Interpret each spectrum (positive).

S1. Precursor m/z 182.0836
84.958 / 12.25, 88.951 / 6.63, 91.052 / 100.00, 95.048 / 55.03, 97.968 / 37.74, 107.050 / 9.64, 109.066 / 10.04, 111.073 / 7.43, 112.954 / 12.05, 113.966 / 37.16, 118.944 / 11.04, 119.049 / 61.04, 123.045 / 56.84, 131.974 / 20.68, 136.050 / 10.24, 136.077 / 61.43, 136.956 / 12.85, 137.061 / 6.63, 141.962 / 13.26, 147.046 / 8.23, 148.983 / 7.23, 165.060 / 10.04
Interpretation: By mass alone: 123.045 C7H7O2+, 107.050 C7H7O+. Formula: undetermined. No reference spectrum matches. It comes off at 0.9 min.

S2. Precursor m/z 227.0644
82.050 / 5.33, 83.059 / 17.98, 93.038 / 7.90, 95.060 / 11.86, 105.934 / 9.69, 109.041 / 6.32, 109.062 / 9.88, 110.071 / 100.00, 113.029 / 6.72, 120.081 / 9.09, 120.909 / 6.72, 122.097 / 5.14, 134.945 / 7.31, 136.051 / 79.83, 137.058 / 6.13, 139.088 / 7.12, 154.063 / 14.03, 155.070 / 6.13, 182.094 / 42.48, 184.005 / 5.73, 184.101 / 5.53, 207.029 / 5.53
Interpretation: Formula: undetermined. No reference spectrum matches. It comes off at 1.6 min.

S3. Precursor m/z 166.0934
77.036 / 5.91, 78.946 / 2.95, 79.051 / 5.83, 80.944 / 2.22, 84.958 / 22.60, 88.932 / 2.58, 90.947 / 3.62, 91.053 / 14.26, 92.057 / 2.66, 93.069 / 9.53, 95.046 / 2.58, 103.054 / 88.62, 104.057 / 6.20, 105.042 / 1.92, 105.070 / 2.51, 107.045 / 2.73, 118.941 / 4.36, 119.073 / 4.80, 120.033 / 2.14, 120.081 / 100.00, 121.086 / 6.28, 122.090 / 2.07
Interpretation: Formula: undetermined. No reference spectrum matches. It comes off at 1.7 min.

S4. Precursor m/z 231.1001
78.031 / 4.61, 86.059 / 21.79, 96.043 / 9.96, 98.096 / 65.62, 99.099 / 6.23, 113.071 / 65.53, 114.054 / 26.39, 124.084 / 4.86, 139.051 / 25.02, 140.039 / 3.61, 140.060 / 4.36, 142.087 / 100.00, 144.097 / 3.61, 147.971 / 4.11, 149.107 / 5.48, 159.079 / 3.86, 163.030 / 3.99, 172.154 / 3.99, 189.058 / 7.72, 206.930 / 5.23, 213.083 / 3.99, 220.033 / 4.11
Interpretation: By mass alone: 149.107 C9H13N2+, 142.087 C7H12NO2+, 139.051 C6H7N2O2+, 113.071 C5H9N2O+. Formula: undetermined. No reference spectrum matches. It comes off at 2.5 min.

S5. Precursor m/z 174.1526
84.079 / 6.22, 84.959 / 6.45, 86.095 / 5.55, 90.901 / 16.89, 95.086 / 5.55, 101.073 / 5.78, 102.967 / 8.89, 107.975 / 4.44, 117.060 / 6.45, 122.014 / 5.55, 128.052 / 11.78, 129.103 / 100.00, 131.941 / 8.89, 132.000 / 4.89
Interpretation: Formula: undetermined. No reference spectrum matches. It comes off at 3.4 min.

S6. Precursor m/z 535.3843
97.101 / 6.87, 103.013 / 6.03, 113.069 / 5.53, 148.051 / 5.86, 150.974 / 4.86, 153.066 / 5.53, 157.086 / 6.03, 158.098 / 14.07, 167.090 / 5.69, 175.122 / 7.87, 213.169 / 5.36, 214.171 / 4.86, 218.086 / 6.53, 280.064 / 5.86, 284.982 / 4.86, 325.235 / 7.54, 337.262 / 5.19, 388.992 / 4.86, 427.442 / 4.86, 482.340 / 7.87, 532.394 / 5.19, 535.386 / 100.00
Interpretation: By mass alone: 158.098 C11H12N+. Formula: undetermined. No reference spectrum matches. It comes off at 3.5 min.

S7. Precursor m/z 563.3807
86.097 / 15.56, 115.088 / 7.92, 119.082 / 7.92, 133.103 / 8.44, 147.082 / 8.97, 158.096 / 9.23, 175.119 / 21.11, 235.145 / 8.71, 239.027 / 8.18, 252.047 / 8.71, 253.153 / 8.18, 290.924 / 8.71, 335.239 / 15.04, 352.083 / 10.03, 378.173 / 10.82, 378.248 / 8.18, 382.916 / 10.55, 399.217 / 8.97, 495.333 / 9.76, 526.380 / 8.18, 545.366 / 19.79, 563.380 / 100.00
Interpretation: Tentative composition C30H51N4O6+. It comes off at 3.6 min.

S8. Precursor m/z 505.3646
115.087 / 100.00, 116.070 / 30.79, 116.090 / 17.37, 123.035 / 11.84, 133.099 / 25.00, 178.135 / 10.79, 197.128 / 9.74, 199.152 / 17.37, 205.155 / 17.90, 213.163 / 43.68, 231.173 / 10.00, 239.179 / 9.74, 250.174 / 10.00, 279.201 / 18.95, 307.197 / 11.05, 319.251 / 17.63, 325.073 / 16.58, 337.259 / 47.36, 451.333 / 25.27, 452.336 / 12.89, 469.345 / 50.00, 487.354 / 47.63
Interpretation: The ion is C29H49N2O5+. It comes off at 3.6 min.

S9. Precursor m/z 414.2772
83.058 / 5.32, 95.059 / 3.32, 97.063 / 1.89, 105.068 / 1.83, 110.071 / 95.36 "C5H8N3+", 111.075 / 9.50, 131.089 / 3.38, 133.101 / 3.03, 156.078 / 100.00 "C6H10N3O2+", 157.083 / 4.64, 159.125 / 3.32, 170.112 / 2.12, 173.134 / 4.01, 210.079 / 2.52, 241.198 / 4.46, 259.205 / 2.29, 321.047 / 1.95, 369.277 / 3.61, 385.046 / 1.89, 397.264 / 1.89, 398.284 / 2.06, 414.280 / 11.51 "C24H36N3O3+ precursor"
Interpretation: C24H36N3O3+; most likely C24H35N3O3 as [M+H]+. No structure assigned. Confidence 0.78. It comes off at 3.8 min.

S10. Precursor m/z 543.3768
85.065 / 2.57 "C5H9O+", 110.071 / 7.02, 129.100 / 2.46, 151.086 / 36.84 "C6H12N2NaO+", 152.068 / 2.87 "C6H11NNaO2+", 152.088 / 7.89, 156.078 / 25.49, 169.097 / 9.83, 485.370 / 2.92, 497.336 / 3.04 "C28H46N2NaO4+", 503.391 / 5.32, 504.381 / 6.90, 515.359 / 3.92 "C29H50NNaO5+•", 521.411 / 4.79, 522.399 / 3.98, 524.317 / 4.39, 525.379 / 3.51, 526.350 / 4.09 "C30H49NNaO5+", 528.270 / 2.51, 528.337 / 3.57, 531.363 / 2.75, 543.381 / 100.00 "C30H52N2NaO5+ precursor"
Interpretation: [M+Na]+ of C30H52N2O5; a weak lead is Lys-DCA, CC(CCC(=O)NC(CCCCN)C(=O)O)C1CCC2C3CCC4CC(O)CCC4(C)C3CC(O)C12C or something close to it. Likely class: Steroids and steroid derivatives. Confidence 0.59. It comes off at 3.8 min.
Structure candidates for C30H52N2O5 [M+Na]+, most likely first: CC(CCC(=O)NCCCCC(N)C(=O)O)C1CCC2C3CCC4CC(O)CCC4(C)C3CC(O)C12C, p=16%; Lys-DCA, CC(CCC(=O)NC(CCCCN)C(=O)O)C1CCC2C3CCC4CC(O)CCC4(C)C3CC(O)C12C, p=6%; not listed, p=78%

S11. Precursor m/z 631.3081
122.028 / 15.78 "C3H8NO2S+", 151.985 / 19.17, 159.119 / 7.43, 195.027 / 8.84, 241.034 / 100.00 "C14H9O2S+", 242.032 / 9.91 "C10H12NO2S2+", 243.030 / 9.42, 319.243 / 11.36, 337.256 / 31.57 "C21H37OS+", 355.262 / 6.94 "C19H35N2O4+", 474.272 / 24.54, 475.271 / 7.10, 476.286 / 13.01 "C27H42NO4S+", 477.282 / 6.94, 492.278 / 7.43 "C27H42NO5S+", 577.272 / 9.91, 593.360 / 13.88, 595.287 / 47.66 "C30H47N2O6S2+", 596.295 / 17.35 "C30H48N2O6S2+•", 613.300 / 18.80 "C30H49N2O7S2+", 614.300 / 6.61, 631.309 / 18.01 "C30H51N2O8S2+ precursor"
Interpretation: C30H51N2O8S2+; most likely C30H50N2O8S2 as [M+H]+. No structure assigned. This scan alone may not settle the call. Confidence 0.85. It comes off at 3.8 min.
Structure candidates for C30H50N2O8S2 [M+H]+, most likely first: CC(CCC(=O)NC(CSSCC(N)C(=O)O)C(=O)O)C1CCC2C3C(O)CC4CC(O)CCC4(C)C3CC(O)C12C (in silico), p=19%; not listed, p=81%

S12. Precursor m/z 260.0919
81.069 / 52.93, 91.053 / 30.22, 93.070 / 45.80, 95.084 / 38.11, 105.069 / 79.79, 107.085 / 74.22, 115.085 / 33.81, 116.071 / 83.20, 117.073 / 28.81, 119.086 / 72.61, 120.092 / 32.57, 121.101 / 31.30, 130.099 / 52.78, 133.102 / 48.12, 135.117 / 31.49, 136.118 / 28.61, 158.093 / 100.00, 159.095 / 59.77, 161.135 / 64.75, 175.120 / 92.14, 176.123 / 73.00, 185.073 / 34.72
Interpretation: By mass alone: 158.093 C6H12N3O2+, 133.102 C10H13+, 119.086 C9H11+, 107.085 C8H11+, 93.070 C7H9+. Formula: undetermined. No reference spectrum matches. It comes off at 3.9 min.

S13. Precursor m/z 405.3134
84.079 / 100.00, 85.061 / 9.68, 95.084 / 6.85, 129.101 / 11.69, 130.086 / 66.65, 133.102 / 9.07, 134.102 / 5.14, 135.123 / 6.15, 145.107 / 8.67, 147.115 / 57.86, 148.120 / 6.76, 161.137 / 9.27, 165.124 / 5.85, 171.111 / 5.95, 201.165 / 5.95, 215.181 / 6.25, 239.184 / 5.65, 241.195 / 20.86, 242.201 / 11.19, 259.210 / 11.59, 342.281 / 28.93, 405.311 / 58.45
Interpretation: C24H41N2O3+; most likely C24H40N2O3 as [M+H]+. No structure assigned. It comes off at 4.0 min.

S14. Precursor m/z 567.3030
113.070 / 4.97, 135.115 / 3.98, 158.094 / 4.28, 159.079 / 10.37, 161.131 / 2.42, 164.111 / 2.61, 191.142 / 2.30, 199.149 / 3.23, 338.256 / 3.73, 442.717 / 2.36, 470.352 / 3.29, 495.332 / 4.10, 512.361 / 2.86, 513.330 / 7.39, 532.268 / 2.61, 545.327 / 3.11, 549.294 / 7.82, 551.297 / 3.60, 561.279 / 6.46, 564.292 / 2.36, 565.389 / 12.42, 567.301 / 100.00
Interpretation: Precursor loses H2O to 549.294, H2O + NH3 to 532.268. Formula: undetermined. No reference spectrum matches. It comes off at 4.0 min.

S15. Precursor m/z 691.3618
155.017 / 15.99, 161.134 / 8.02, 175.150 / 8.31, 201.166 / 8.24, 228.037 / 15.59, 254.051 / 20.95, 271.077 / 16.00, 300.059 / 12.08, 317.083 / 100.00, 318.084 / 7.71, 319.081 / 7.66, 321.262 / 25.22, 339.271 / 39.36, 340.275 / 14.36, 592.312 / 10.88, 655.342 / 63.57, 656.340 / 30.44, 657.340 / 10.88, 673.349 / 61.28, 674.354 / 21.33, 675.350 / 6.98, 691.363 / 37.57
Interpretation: Precursor loses 2 H2O to 655.342. By mass alone: 161.134 C12H17+. Formula: undetermined. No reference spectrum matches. It comes off at 4.0 min.

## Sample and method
Acquired on: maXis
Study design: Synthetic mixtures of conjugated bile acids were made by coupling bile acids with amino acids and analysed by LC-MS/MS to build reference spectra. These standards support reverse metabolomics searches of public data. There are no biological groups to compare.
Sample metadata: method: maXis Q-ToF LC-MS/MS; material: synthetic conjugated bile acid mixture (bile acids CA, CDCA, DCA, HDCA, UDCA, muricholic acids with amino acids); run type: standard
Project: Synthetic Conjugated Bile Acid Mixtures qtof
